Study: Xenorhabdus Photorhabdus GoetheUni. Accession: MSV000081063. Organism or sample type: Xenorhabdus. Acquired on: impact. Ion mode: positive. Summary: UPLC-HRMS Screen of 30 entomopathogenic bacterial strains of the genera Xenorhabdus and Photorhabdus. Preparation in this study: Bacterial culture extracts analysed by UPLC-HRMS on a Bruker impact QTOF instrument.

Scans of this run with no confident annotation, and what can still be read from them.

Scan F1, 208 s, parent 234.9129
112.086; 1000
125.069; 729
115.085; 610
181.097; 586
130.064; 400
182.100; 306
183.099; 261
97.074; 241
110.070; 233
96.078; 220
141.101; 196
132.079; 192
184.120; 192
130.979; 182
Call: No confident formula. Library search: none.

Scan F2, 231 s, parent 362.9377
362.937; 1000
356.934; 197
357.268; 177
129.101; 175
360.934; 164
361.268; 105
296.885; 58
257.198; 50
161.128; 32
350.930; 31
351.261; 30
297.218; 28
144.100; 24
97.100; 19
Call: Low-mass fragments fit 97.100 C7H13+. No confident formula. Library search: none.

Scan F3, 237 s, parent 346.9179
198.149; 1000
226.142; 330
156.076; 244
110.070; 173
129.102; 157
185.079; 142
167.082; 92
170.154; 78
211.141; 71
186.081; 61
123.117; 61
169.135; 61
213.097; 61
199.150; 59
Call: Low-mass fragments fit 123.117 C9H15+. No confident formula. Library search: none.
